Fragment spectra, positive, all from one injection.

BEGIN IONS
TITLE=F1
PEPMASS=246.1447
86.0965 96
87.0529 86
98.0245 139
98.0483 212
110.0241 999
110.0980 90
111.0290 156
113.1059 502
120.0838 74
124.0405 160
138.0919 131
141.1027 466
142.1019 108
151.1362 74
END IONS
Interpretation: Ion C10H20N3O4+, likely [M+H]+ of C10H19N3O4; structure open. Class: Carboxylic acids and derivatives. This scan alone may not settle the call. Confidence 0.89. Retention time: 1.0 min.
Peak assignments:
- 86.0965 = C5H12N+ (loss of C5H8N2O4)
- 98.0245 = C4H4NO2+ (loss of C6H16N2O2)
- 110.0241 = C5H4NO2+ (loss of C5H16N2O2)
- 138.0919 = C8H12NO+ (loss of C2H8N2O3)
- 141.1027 = C7H13N2O+ (loss of C3H7NO3)
Structure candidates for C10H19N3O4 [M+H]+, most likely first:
- Asn-Leu, CC(C)CC(NC(=O)C(N)CC(N)=O)C(=O)O 25%
- something else 75%

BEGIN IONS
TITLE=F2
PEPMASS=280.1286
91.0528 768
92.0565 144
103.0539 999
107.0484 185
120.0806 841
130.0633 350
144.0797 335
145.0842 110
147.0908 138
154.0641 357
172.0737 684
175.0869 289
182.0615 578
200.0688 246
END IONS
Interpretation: By mass alone: 120.0806 C8H10N+, 103.0539 C8H7+. Retention time: 2.0 min.

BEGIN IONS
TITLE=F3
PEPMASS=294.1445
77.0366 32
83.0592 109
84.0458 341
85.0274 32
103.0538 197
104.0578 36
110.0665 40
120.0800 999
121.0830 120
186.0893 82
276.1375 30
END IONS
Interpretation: Tentatively Gln-Phe, NC(=O)CCC(N)C(=O)NC(Cc1ccccc1)C(=O)O or a related isomer (C14H19N3O4, [M+H]+). Confidence 0.67. Retention time: 2.2 min.
Peak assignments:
- 83.0592 = C4H7N2+
- 103.0538 = C8H7+ (loss of C6H13N3O4)
- 120.0800 = C8H10N+ (loss of C6H10N2O4)
Structure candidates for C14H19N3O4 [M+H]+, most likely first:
- Gln-Phe, NC(=O)CCC(N)C(=O)NC(Cc1ccccc1)C(=O)O 67%
- something else 33%

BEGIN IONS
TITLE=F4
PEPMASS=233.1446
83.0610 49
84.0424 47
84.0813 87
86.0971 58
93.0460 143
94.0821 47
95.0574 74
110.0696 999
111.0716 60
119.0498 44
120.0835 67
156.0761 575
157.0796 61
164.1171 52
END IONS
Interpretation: By mass alone: 86.0971 C5H12N+, 84.0813 C5H10N+. Retention time: 2.3 min.

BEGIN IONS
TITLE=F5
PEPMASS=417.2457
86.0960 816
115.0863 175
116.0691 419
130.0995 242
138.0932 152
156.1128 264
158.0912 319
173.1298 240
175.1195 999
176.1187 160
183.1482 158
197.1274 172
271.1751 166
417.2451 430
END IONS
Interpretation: Ion C17H33N6O6+, likely [M+H]+ of C17H32N6O6; structure open. Class: Polypeptides. Confidence 0.88. Retention time: 2.3 min.
Peak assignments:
- 86.0960 = C5H12N+
- 115.0863 = C5H11N2O+
- 156.1128 = C7H14N3O+
- 158.0912 = C6H12N3O2+
- 175.1195 = C6H15N4O2+
- 176.1187 = C10H14N3+
- 183.1482 = C10H19N2O+
- 197.1274 = C10H17N2O2+
- 271.1751 = C12H23N4O3+ (loss of C5H10N2O3)
- 417.2451 = precursor

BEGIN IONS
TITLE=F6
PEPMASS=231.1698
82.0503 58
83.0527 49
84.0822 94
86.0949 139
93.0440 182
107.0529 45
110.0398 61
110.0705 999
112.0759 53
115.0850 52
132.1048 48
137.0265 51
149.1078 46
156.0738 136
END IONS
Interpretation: Best ion formula, uncertain: C11H23N2O3+. The call may need more than this one scan. Much of the strong signal is not assigned to this ion. Retention time: 2.4 min.

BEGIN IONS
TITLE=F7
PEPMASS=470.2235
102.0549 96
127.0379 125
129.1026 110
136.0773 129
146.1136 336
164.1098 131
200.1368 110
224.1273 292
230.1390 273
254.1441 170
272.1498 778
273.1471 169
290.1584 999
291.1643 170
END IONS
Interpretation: Mass differences fit C6H12O6 to 290.1584. By mass alone: 129.1026 C6H13N2O+, 102.0549 C4H8NO2+. Retention time: 2.4 min.

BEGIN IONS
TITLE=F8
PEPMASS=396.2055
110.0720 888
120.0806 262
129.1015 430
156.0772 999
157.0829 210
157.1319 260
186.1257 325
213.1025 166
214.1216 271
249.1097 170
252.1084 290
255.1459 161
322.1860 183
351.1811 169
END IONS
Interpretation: By mass alone: 120.0806 C8H10N+. Retention time: 2.5 min.

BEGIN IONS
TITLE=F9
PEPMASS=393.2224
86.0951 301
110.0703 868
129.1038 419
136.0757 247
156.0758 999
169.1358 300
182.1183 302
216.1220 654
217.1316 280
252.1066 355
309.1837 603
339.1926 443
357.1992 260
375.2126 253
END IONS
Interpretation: Mass differences fit H2O to 375.2126, 2 H2O to 357.1992, 3 H2O to 339.1926. By mass alone: 86.0951 C5H12N+. Retention time: 2.5 min.

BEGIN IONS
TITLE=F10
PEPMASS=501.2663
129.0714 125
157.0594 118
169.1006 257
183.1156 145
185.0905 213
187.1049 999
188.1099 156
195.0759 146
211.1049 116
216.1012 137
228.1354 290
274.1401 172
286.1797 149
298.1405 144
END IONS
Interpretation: Best ion formula, uncertain: C21H37N6O8+. The call may need more than this one scan. Confidence 0.76. Retention time: 2.5 min.
Peak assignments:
- 169.1006 = C13H13+
- 183.1156 = C14H15+
- 195.0759 = C9H11N2O3+
- 216.1012 = C13H14NO2+
- 274.1401 = C11H20N3O5+
- 286.1797 = C18H24NO2+
- 298.1405 = C13H20N3O5+

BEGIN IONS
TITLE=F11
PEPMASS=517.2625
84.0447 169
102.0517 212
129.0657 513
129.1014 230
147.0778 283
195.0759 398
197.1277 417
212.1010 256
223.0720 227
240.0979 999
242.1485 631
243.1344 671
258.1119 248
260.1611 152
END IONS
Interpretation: By mass alone: 84.0447 C4H6NO+. Retention time: 2.6 min.

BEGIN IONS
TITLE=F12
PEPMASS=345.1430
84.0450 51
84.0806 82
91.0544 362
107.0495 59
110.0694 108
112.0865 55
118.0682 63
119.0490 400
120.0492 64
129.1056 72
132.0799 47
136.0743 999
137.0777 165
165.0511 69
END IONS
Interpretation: Tentatively Tyr-Tyr, NC(Cc1ccc(O)cc1)C(=O)NC(Cc1ccc(O)cc1)C(=O)O or a related isomer (C18H20N2O5, [M+H]+). Confidence 0.64. Retention time: 2.6 min.
Peak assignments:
- 84.0450 = C4H6NO+
- 84.0806 = C5H10N+
- 91.0544 = C7H7+
- 107.0495 = C7H7O+
- 119.0490 = C8H7O+
- 132.0799 = C9H10N+
- 136.0743 = C8H10NO+
- 165.0511 = C4H9N2O5+ (loss of C14H12)
Structure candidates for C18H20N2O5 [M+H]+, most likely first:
- Tyr-Tyr, NC(Cc1ccc(O)cc1)C(=O)NC(Cc1ccc(O)cc1)C(=O)O 64%
- something else 36%

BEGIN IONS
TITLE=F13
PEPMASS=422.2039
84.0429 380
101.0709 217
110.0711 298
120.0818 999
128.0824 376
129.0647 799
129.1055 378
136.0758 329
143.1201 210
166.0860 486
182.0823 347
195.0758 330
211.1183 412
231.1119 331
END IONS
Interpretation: Best ion formula, uncertain: C19H28N5O6+. Confidence 0.59. Retention time: 2.6 min.
Peak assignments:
- 101.0709 = C4H9N2O+
- 110.0711 = C5H8N3+
- 120.0818 = C8H10N+
- 128.0824 = C5H10N3O+
- 129.0647 = C5H9N2O2+
- 136.0758 = C8H10NO+
- 166.0860 = C9H12NO2+
- 182.0823 = C9H12NO3+
- 195.0758 = C9H11N2O3+
- 231.1119 = C13H15N2O2+ (loss of C6H13N3O4)
Structure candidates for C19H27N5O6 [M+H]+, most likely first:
- Gln-Gln-Phe, NC(=O)CCC(N)C(=O)NC(CCC(N)=O)C(=O)NC(Cc1ccccc1)C(=O)O 34%
- something else 66%

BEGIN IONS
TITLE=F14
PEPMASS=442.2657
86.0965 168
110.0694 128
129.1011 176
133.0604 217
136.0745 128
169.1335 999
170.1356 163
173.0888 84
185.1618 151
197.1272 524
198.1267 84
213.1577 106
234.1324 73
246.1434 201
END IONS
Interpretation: Best ion formula, uncertain: C20H36N5O6+. Confidence 0.54. Retention time: 2.6 min.
Peak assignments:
- 86.0965 = C5H12N+
- 129.1011 = C6H13N2O+
- 133.0604 = C4H9N2O3+
- 136.0745 = C8H10NO+
- 169.1335 = C9H17N2O+
- 197.1272 = C10H17N2O2+
- 198.1267 = C14H16N+
- 234.1324 = C10H20NO5+
- 246.1434 = C10H20N3O4+ (loss of C10H16N2O2)

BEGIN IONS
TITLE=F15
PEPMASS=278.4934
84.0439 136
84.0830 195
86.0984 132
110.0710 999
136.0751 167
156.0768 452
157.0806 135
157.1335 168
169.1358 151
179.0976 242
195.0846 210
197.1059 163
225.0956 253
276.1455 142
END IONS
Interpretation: Unknown. Retention time: 2.7 min.

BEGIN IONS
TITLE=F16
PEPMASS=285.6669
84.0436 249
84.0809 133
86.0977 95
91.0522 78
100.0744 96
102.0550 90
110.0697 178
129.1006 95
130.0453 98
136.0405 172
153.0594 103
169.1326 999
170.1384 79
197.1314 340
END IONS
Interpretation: By mass alone: 84.0809 C5H10N+. Retention time: 2.7 min.

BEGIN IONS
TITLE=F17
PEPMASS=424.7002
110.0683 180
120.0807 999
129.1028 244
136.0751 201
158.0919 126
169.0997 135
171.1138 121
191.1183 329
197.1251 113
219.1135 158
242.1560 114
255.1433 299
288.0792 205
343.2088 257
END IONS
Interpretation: By mass alone: 129.1028 C6H13N2O+, 120.0807 C8H10N+. Retention time: 2.7 min.

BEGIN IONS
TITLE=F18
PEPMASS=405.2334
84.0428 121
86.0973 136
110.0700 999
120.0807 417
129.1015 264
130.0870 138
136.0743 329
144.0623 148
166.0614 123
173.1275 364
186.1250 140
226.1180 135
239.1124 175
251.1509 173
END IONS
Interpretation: By mass alone: 130.0870 C6H12NO2+, 120.0807 C8H10N+, 86.0973 C5H12N+. Retention time: 2.7 min.

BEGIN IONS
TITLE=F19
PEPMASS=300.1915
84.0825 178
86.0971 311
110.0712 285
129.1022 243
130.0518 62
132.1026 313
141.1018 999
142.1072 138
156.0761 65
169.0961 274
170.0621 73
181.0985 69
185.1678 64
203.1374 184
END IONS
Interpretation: Best ion formula, uncertain: C14H26N3O4+. Class: Carboxylic acids and derivatives. Confidence 0.54. Retention time: 2.7 min.
Peak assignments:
- 86.0971 = C5H12N+
- 110.0712 = C5H8N3+ (loss of C9H18O4)
- 129.1022 = C6H13N2O+ (loss of C8H13NO3)
- 132.1026 = C6H14NO2+ (loss of C8H12N2O2)
- 141.1018 = C7H13N2O+ (loss of C7H13NO3)
- 156.0761 = C6H10N3O2+ (loss of C8H16O2)
- 169.0961 = C8H13N2O2+ (loss of C6H13NO2)
- 203.1374 = C9H19N2O3+ (loss of C5H7NO)
Structure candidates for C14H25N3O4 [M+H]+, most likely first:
- Pro-Ala-Ile, CCC(C)C(NC(=O)C(C)NC(=O)C1CCCN1)C(=O)O 34%
- something else 66%

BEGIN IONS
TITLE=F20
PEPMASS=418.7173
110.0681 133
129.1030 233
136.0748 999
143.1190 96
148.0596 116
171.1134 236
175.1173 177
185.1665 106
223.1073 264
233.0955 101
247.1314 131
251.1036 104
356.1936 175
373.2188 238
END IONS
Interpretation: By mass alone: 129.1030 C6H13N2O+. Retention time: 2.8 min.

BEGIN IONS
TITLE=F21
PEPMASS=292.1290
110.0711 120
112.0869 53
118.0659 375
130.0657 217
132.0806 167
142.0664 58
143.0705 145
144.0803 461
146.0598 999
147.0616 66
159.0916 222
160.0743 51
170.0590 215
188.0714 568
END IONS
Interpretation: Tentatively NC(CO)C(=O)NC(Cc1c[nH]c2ccccc12)C(=O)O or a related isomer (C14H17N3O4, [M+H]+). Class: Carboxylic acids and derivatives. Confidence 0.65. Retention time: 2.8 min.
Peak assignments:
- 110.0711 = C5H8N3+ (loss of C9H10O4)
- 112.0869 = C5H10N3+ (loss of C9H8O4)
- 118.0659 = C8H8N+ (loss of C6H10N2O4)
- 130.0657 = C9H8N+ (loss of C5H10N2O4)
- 132.0806 = C9H10N+ (loss of C5H8N2O4)
- 143.0705 = C7H11O3+ (loss of C7H7N3O)
- 144.0803 = C10H10N+ (loss of C4H8N2O4)
- 146.0598 = C9H8NO+ (loss of C5H10N2O3)
- 159.0916 = C10H11N2+ (loss of C4H7NO4)
- 160.0743 = C10H10NO+ (loss of C4H8N2O3)
- 170.0590 = C11H8NO+ (loss of C3H10N2O3)
- 188.0714 = C11H10NO2+ (loss of C3H8N2O2)
Structure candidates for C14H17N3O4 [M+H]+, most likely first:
- NC(CO)C(=O)NC(Cc1c[nH]c2ccccc12)C(=O)O 65%
- something else 35%

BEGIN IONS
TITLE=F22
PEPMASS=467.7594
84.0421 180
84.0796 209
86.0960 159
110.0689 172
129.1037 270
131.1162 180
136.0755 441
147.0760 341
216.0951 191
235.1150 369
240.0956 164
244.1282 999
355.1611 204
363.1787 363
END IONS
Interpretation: By mass alone: 86.0960 C5H12N+, 84.0796 C5H10N+. Retention time: 2.8 min.

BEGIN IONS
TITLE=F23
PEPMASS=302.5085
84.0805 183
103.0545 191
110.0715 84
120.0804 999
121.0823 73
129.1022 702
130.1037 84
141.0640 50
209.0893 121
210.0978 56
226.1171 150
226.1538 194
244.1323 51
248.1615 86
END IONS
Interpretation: By mass alone: 84.0805 C5H10N+. Retention time: 2.8 min.

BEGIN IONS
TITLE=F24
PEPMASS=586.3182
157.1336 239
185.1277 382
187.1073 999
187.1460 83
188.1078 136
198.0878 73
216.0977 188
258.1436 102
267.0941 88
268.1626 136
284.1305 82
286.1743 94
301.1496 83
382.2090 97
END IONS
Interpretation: Ion C25H44N7O9+, likely [M+H]+ of C25H43N7O9; structure open. Class: Polypeptides. Confidence 0.88. Retention time: 2.8 min.
Peak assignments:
- 157.1336 = C8H17N2O+
- 185.1277 = C9H17N2O2+
- 187.1073 = C8H15N2O3+
- 198.0878 = C8H12N3O3+
- 258.1436 = C11H20N3O4+
- 267.0941 = C7H15N4O7+

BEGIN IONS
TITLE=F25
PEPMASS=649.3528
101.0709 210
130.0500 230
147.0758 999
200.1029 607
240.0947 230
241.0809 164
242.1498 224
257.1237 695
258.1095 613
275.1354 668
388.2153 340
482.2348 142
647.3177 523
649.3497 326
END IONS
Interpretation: By mass alone: 147.0758 C5H11N2O3+, 130.0500 C5H8NO3+, 101.0709 C4H9N2O+. Retention time: 2.8 min.

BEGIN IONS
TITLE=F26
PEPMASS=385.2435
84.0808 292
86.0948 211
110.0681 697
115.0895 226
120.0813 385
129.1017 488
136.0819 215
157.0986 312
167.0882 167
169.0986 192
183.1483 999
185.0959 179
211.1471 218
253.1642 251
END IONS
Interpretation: By mass alone: 120.0813 C8H10N+, 84.0808 C5H10N+. Retention time: 2.8 min.

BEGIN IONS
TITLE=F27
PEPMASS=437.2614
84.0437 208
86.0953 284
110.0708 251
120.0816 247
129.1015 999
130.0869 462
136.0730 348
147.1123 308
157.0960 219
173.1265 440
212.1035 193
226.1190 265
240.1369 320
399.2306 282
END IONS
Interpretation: By mass alone: 147.1123 C6H15N2O2+, 130.0869 C6H12NO2+, 120.0816 C8H10N+, 86.0953 C5H12N+. Retention time: 2.8 min.

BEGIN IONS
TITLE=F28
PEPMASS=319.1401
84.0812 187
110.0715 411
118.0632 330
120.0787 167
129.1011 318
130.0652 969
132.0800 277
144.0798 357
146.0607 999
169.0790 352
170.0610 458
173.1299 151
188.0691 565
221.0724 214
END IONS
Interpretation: Tentatively Asn-Trp, NC(=O)CC(N)C(=O)NC(Cc1c[nH]c2ccccc12)C(=O)O or a related isomer (C15H18N4O4, [M+H]+). Class: Carboxylic acids and derivatives. Confidence 0.68. Retention time: 2.8 min.
Peak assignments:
- 84.0812 = C5H10N+
- 110.0715 = C5H8N3+
- 129.1011 = C6H13N2O+ (loss of C9H6N2O3)
- 130.0652 = C9H8N+ (loss of C6H11N3O4)
- 132.0800 = C9H10N+ (loss of C6H9N3O4)
- 144.0798 = C10H10N+ (loss of C5H9N3O4)
- 146.0607 = C9H8NO+ (loss of C6H11N3O3)
- 170.0610 = C11H8NO+ (loss of C4H11N3O3)
Structure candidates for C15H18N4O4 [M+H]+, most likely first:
- Asn-Trp, NC(=O)CC(N)C(=O)NC(Cc1c[nH]c2ccccc12)C(=O)O 68%
- something else 32%

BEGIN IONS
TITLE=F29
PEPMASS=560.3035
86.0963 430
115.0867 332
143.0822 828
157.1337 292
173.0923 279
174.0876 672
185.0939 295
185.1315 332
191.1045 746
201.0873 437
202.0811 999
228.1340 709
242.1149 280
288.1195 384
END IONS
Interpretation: By mass alone: 115.0867 C5H11N2O+, 86.0963 C5H12N+. Retention time: 2.8 min.

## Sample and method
Organism: Mus musculus
Mass spectrometer: maXis
Health: healthy
Background: antibiotic treated (ampicillin, vancomycin, neomycin, metronidazole)
Material: stomach
Extract: methanol-water (7:3)
Treatment: gavage of Taurocholic acid
Method: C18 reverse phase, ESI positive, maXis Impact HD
Data set: Antibiotic Mice All Tissue
